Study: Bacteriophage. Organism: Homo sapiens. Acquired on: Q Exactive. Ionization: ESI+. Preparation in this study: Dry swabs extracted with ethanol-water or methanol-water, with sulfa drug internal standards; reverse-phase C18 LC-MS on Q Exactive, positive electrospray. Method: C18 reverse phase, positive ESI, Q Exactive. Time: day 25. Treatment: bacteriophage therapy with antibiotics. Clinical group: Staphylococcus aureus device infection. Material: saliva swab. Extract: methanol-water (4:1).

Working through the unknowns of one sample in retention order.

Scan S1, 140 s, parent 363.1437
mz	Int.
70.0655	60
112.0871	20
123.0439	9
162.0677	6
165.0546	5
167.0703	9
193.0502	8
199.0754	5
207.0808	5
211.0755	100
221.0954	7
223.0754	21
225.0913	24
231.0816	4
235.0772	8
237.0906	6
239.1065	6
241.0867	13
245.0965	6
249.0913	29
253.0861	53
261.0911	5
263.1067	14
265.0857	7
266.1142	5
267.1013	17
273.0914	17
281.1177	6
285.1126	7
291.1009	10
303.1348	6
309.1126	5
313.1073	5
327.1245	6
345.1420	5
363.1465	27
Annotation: By mass alone: 123.0439 C7H7O2+, 112.0871 C5H10N3+, 70.0655 C4H8N+. Possible markers: 70.0655 (proline immonium). Formula: undetermined. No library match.

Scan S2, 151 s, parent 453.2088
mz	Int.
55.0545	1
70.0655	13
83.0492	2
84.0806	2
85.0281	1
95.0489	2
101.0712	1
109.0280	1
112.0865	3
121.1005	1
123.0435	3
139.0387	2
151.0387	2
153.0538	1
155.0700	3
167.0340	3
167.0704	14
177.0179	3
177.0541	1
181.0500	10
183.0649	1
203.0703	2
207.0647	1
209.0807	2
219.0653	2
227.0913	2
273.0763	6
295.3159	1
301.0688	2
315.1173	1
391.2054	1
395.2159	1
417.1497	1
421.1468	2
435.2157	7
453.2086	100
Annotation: By mass alone: 112.0865 C5H10N3+, 101.0712 C4H9N2O+, 95.0489 C6H7O+, 85.0281 C4H5O2+, 84.0806 C5H10N+, 83.0492 C5H7O+, 70.0655 C4H8N+, 55.0545 C4H7+. Possible markers: 70.0655 (proline immonium). Formula: undetermined. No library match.

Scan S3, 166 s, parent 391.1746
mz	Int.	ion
70.0657	3
99.0443	3
105.0701	2
107.0493	7	C7H7O+
109.0648	3
119.0493	3
121.0649	3
123.0806	3
131.0494	11	C9H7O+
133.0652	3
135.0813	4
137.0601	6	C8H9O2+
147.0443	21	C9H7O2+
149.0237	14	C8H5O3+
149.0599	9	C9H9O2+
151.0758	11	C9H11O2+
153.0549	80	C8H9O3+
159.0811	3
161.0600	6	C10H9O2+
163.0757	27	C10H11O2+
167.0706	100	C9H11O3+
173.0604	3
175.0755	3
179.0706	38	C10H11O3+
181.0861	5	C10H13O3+
187.0756	5	C12H11O2+
189.0911	2
193.0862	16	C11H13O3+
201.0907	3
205.0868	3
211.0968	3
219.1021	7	C13H15O3+
309.1126	3
341.1389	6	C20H21O5+ (CH6O2 lost)
373.1648	6	C21H25O6+ (H2O lost)
391.1713	16	C21H27O7+ (precursor)
Annotation: Ion C21H27O7+, likely [M+H]+ of C21H26O7; structure open.

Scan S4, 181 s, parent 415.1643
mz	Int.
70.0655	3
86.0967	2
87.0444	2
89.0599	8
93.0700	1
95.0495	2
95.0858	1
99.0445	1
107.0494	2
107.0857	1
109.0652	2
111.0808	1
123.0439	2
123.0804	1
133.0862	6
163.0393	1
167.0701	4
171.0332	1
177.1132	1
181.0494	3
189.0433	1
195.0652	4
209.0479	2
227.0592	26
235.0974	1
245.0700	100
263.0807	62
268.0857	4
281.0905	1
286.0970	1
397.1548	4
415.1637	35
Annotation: By mass alone: 133.0862 C6H13O3+, 89.0599 C4H9O2+. Ranked ion formulas (unconfirmed): C17H27N4O6S+ 0.09. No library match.

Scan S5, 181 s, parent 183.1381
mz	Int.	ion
55.0548	10	C4H7+
67.0546	9	C5H7+
69.0339	6	C4H5O+
69.0703	7	C5H9+
71.0495	63	C4H7O+
73.0651	44	C4H9O+
79.0545	9	C6H7+
81.0701	32	C6H9+
85.0650	16	C5H9O+ (C6H10O lost)
93.0700	39	C7H9+ (C4H10O2 lost)
95.0492	75	C6H7O+ (C5H12O lost)
95.0856	29	C7H11+ (C4H8O2 lost)
97.0649	95	C6H9O+ (C5H10O lost)
99.0442	25	C5H7O2+ (C6H12 lost)
99.0805	97	C6H11O+ (C5H8O lost)
105.0700	16	C8H9+ (C3H10O2 lost)
107.0856	9	C8H11+ (C3H8O2 lost)
109.0649	8	C7H9O+ (C4H10O lost)
109.1013	11	C8H13+ (C3H6O2 lost)
111.0805	15	C7H11O+ (C4H8O lost)
119.0856	17	C9H11+ (C2H8O2 lost)
121.1013	8	C9H13+ (C2H6O2 lost)
123.0441	100
123.0805	64	C8H11O+ (C3H8O lost)
125.0597	30	C7H9O2+ (C4H10 lost)
127.0753	6	C7H11O2+ (C4H8 lost)
137.0962	24	C9H13O+ (C2H6O lost)
137.1325	17	C10H17+ (CH2O2 lost)
140.0468	25
147.0805	12
147.1168	10	C11H15+ (2 H2O lost)
155.0704	33
155.1065	8	C9H15O2+ (C2H4 lost)
165.0911	33
165.1275	14	C11H17O+ (H2O lost)
183.1381	42	C11H19O2+ (precursor)
Annotation: The ion is C11H19O2+.

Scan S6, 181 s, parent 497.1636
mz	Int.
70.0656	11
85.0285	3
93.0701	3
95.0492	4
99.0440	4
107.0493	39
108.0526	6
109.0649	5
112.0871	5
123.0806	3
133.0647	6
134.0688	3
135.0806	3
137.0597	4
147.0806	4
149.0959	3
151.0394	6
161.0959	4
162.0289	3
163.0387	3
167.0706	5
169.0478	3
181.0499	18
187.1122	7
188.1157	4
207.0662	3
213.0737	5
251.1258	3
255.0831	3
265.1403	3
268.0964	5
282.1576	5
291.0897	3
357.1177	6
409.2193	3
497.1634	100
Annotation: By mass alone: 149.0959 C10H13O+, 135.0806 C9H11O+, 123.0806 C8H11O+, 112.0871 C5H10N3+, 109.0649 C7H9O+, 107.0493 C7H7O+, 99.0440 C5H7O2+, 95.0492 C6H7O+, 93.0701 C7H9+, 85.0285 C4H5O2+, 70.0656 C4H8N+. Possible markers: 70.0656 (proline immonium). Formula: undetermined. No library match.

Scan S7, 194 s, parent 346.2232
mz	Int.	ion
55.0548	12	C4H7+
59.0497	70	C3H7O+
69.0340	13	C4H5O+
69.0703	11	C5H9+
71.0495	39	C4H7O+
79.0545	12	C6H7+
81.0702	21	C6H9+
83.0493	10	C5H7O+
83.0856	18	C6H11+
85.0651	22	C5H9O+
93.0702	14	C7H9+
95.0494	14	C6H7O+
95.0857	21	C7H11+
97.1014	28	C7H13+
99.0442	15	C5H7O2+
105.0702	11	C8H9+
107.0857	72	C8H11+
123.0806	15	C8H11O+
125.0599	23	C7H9O2+
125.0962	100	C8H13O+
127.0753	13	C7H11O2+
127.1119	10	C8H15O+
130.1230	26
143.1069	64	C8H15O2+
145.1014	10	C11H13+
151.0757	19	C9H11O2+
154.0627	26	C8H10O3+•
155.1072	10	C9H15O2+
165.0553	9	C9H9O3+
179.0707	13	C10H11O3+
184.1333	9	C10H18NO2+
193.0502	14
225.1123	10
314.1108	11
315.0866	40
319.1197	11
Annotation: Best ion formula, uncertain: C17H32NO6+.

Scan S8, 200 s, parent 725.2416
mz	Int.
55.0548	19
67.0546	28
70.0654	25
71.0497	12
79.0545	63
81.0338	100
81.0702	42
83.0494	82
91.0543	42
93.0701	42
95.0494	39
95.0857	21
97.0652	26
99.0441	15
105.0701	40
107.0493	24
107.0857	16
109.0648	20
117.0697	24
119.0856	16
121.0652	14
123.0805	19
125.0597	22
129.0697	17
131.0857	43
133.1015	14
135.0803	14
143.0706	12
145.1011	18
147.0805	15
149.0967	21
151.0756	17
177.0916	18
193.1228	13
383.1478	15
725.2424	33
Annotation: By mass alone: 149.0967 C10H13O+, 145.1011 C11H13+, 143.0706 C7H11O3+, 135.0803 C9H11O+, 133.1015 C10H13+, 131.0857 C10H11+, 129.0697 C10H9+, 125.0597 C7H9O2+, 123.0805 C8H11O+, 121.0652 C8H9O+, 119.0856 C9H11+, 117.0697 C9H9+, 109.0648 C7H9O+, 107.0857 C8H11+, 107.0493 C7H7O+, 105.0701 C8H9+, 99.0441 C5H7O2+, 97.0652 C6H9O+, 95.0857 C7H11+, 95.0494 C6H7O+, 93.0701 C7H9+, 91.0543 C7H7+, 83.0494 C5H7O+, 81.0702 C6H9+, 81.0338 C5H5O+, 79.0545 C6H7+, 71.0497 C4H7O+, 70.0654 C4H8N+, 67.0546 C5H7+, 55.0548 C4H7+. Possible markers: 91.0543 (benzyl or tropylium), 70.0654 (proline immonium). Ranked ion formulas (unconfirmed): C32H41N2O17+ 0.10. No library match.

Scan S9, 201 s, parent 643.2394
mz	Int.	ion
58.0419	3
73.0288	12	C3H5O2+
73.0652	6	C4H9O+
79.0547	4	C6H7+
80.0547	9
81.0337	6	C5H5O+
81.0702	3
83.0494	4	C5H7O+
87.0443	21	C4H7O2+
89.0599	100	C4H9O2+
93.0700	2
95.0493	3
102.0676	10
107.0494	2
107.0705	3
117.0913	4
124.0810	6
125.0597	2
131.0706	4
133.0861	54	C6H13O3+
137.0600	3
146.0940	2
151.0392	27	C8H7O3+
155.0992	4
164.1048	2
167.0705	15	C9H11O3+
169.0499	2
173.0595	4	C11H9O2+
175.0968	2
177.1123	18	C8H17O4+
181.0498	10	C9H9O4+
191.0707	2
199.1254	6
221.1385	6	C10H21O5+
385.1281	3
417.1556	3
Annotation: The ion is C33H39O13+. Likely class: Tannins. This scan alone may not settle the call.

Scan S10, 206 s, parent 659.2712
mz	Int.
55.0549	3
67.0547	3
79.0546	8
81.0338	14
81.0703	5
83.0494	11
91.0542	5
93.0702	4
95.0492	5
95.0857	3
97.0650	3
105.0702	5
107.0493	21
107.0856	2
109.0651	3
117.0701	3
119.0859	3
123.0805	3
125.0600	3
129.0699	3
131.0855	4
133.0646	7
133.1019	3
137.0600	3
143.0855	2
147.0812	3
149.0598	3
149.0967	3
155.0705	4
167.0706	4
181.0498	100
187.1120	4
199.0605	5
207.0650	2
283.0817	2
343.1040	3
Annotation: Ranked ion formulas (unconfirmed): C34H43O13+ 0.66; C35H39N4O9+ 0.10. The first would be C34H42O13 as [M+H]+. Assuming C34H43O13+: peaks explained: 199.0605 C9H11O5+, 187.1120 C13H15O+, 181.0498 C9H9O4+, 167.0706 C9H11O3+, 155.0705 C8H11O3+, 133.0646 C9H9O+, 107.0493 C7H7O+, 105.0702 C8H9+, 95.0492 C6H7O+, 91.0542 C7H7+, 83.0494 C5H7O+, 81.0703 C6H9+, 81.0338 C5H5O+, 79.0546 C6H7+. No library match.

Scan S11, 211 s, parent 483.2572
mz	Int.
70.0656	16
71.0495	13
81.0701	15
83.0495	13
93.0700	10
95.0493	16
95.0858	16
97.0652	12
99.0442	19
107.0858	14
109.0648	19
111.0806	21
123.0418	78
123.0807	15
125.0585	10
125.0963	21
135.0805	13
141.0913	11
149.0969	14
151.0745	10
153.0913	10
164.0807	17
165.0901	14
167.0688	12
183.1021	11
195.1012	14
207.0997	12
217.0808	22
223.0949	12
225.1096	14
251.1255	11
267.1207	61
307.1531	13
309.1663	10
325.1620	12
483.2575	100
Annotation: By mass alone: 149.0969 C10H13O+, 141.0913 C8H13O2+, 135.0805 C9H11O+, 125.0963 C8H13O+, 123.0807 C8H11O+, 111.0806 C7H11O+, 109.0648 C7H9O+, 107.0858 C8H11+, 99.0442 C5H7O2+, 97.0652 C6H9O+, 95.0858 C7H11+, 95.0493 C6H7O+, 93.0700 C7H9+, 83.0495 C5H7O+, 81.0701 C6H9+, 71.0495 C4H7O+, 70.0656 C4H8N+. Possible markers: 70.0656 (proline immonium). Formula: undetermined. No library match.

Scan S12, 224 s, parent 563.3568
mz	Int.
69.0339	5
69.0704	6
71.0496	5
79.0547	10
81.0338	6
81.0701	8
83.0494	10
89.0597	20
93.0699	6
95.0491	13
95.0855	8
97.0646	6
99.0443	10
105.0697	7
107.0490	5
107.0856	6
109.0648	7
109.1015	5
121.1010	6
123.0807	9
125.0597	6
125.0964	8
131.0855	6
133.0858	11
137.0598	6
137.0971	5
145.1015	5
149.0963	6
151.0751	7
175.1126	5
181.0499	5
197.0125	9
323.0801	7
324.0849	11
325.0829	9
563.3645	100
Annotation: By mass alone: 149.0963 C10H13O+, 145.1015 C11H13+, 133.0858 C6H13O3+, 131.0855 C10H11+, 125.0964 C8H13O+, 125.0597 C7H9O2+, 123.0807 C8H11O+, 121.1010 C9H13+, 109.1015 C8H13+, 109.0648 C7H9O+, 107.0856 C8H11+, 107.0490 C7H7O+, 105.0697 C8H9+, 99.0443 C5H7O2+, 97.0646 C6H9O+, 95.0855 C7H11+, 95.0491 C6H7O+, 93.0699 C7H9+, 89.0597 C4H9O2+, 83.0494 C5H7O+, 81.0701 C6H9+, 81.0338 C5H5O+, 79.0547 C6H7+, 71.0496 C4H7O+, 69.0704 C5H9+, 69.0339 C4H5O+. Possible markers: 133.0858 (polyethylene glycol unit), 89.0597 (polyethylene glycol unit). Ranked ion formulas (unconfirmed): C32H51O8+ 0.18. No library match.

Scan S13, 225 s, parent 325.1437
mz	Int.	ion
71.0496	12	C4H7O+
81.0701	15	C6H9+
93.0700	15	C7H9+
95.0858	17	C7H11+
97.0649	10	C6H9O+
99.0442	17	C5H7O2+
99.0806	11	C6H11O+
105.0701	12	C8H9+
107.0493	91	C7H7O+
107.0857	15	C8H11+
109.1013	12	C8H13+
117.0699	14	C9H9+
119.0858	11	C9H11+
121.0650	13	C8H9O+
123.0804	14	C8H11O+
131.0494	11	C9H7O+
133.0649	74	C9H9O+
137.0597	12	C8H9O2+
137.0961	14	C9H13O+
146.0363	16	C9H6O2+•
147.0444	15	C9H7O2+
147.0805	29	C10H11O+
153.0549	46	C8H9O3+
155.1067	14	C9H15O2+
161.0965	14	C11H13O+
170.0271	11
177.0549	62	C10H9O3+
178.0627	58	C10H10O3+•
179.0706	20	C10H11O3+
185.0964	18	C13H13O+
191.0705	33	C11H11O3+
193.0866	12	C11H13O3+
219.1013	11	C13H15O3+
289.1804	14
307.1909	15
325.1441	100	C20H21O4+ (precursor)
Annotation: The ion is C20H21O4+. This scan alone may not settle the call.

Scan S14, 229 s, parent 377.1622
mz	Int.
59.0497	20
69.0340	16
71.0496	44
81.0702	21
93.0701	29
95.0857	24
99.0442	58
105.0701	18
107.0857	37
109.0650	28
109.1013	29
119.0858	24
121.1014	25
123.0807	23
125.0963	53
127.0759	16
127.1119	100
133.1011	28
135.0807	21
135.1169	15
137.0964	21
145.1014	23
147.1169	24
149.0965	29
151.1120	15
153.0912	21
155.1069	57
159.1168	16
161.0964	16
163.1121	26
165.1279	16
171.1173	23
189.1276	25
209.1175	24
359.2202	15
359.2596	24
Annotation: By mass alone: 171.1173 C13H15+, 165.1279 C11H17O+, 163.1121 C11H15O+, 159.1168 C12H15+, 155.1069 C9H15O2+, 151.1120 C10H15O+, 149.0965 C10H13O+, 147.1169 C11H15+, 145.1014 C11H13+, 137.0964 C9H13O+, 135.1169 C10H15+, 135.0807 C9H11O+, 133.1011 C10H13+, 127.1119 C8H15O+, 127.0759 C7H11O2+, 125.0963 C8H13O+, 123.0807 C8H11O+, 121.1014 C9H13+, 119.0858 C9H11+, 109.1013 C8H13+, 109.0650 C7H9O+, 107.0857 C8H11+, 105.0701 C8H9+, 99.0442 C5H7O2+, 95.0857 C7H11+, 93.0701 C7H9+, 81.0702 C6H9+, 71.0496 C4H7O+, 69.0340 C4H5O+, 59.0497 C3H7O+. Ranked ion formulas (unconfirmed): C17H29O7S+ 0.15. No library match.

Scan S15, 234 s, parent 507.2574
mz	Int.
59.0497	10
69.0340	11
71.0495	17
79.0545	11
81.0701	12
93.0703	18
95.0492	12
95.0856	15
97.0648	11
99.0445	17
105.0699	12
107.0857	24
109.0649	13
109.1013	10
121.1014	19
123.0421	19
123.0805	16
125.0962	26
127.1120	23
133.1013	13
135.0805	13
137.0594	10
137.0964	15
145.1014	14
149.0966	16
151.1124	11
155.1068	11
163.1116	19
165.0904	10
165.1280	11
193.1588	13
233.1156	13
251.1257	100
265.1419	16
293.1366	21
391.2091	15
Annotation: By mass alone: 165.1280 C11H17O+, 155.1068 C9H15O2+, 151.1124 C10H15O+, 149.0966 C10H13O+, 145.1014 C11H13+, 137.0964 C9H13O+, 135.0805 C9H11O+, 133.1013 C10H13+, 127.1120 C8H15O+, 125.0962 C8H13O+, 123.0805 C8H11O+, 121.1014 C9H13+, 109.1013 C8H13+, 109.0649 C7H9O+, 107.0857 C8H11+, 105.0699 C8H9+, 99.0445 C5H7O2+, 97.0648 C6H9O+, 95.0856 C7H11+, 95.0492 C6H7O+, 93.0703 C7H9+, 81.0701 C6H9+, 79.0545 C6H7+, 71.0495 C4H7O+, 69.0340 C4H5O+, 59.0497 C3H7O+. Ranked ion formulas (unconfirmed): C25H40NaO9+ 0.28. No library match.

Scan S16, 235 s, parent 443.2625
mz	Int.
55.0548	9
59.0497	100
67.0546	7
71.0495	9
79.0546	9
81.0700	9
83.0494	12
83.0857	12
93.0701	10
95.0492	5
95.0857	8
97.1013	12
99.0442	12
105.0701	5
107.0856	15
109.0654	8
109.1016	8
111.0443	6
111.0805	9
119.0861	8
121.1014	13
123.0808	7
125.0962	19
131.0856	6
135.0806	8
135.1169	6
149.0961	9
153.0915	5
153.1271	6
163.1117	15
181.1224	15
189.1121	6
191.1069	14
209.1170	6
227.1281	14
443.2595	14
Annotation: By mass alone: 163.1117 C11H15O+, 153.0915 C9H13O2+, 149.0961 C10H13O+, 135.1169 C10H15+, 135.0806 C9H11O+, 131.0856 C10H11+, 125.0962 C8H13O+, 123.0808 C8H11O+, 121.1014 C9H13+, 119.0861 C9H11+, 111.0805 C7H11O+, 111.0443 C6H7O2+, 109.1016 C8H13+, 109.0654 C7H9O+, 107.0856 C8H11+, 105.0701 C8H9+, 99.0442 C5H7O2+, 97.1013 C7H13+, 95.0857 C7H11+, 95.0492 C6H7O+, 93.0701 C7H9+, 83.0857 C6H11+, 83.0494 C5H7O+, 81.0700 C6H9+, 79.0546 C6H7+, 71.0495 C4H7O+, 67.0546 C5H7+, 59.0497 C3H7O+, 55.0548 C4H7+. Formula: undetermined. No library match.
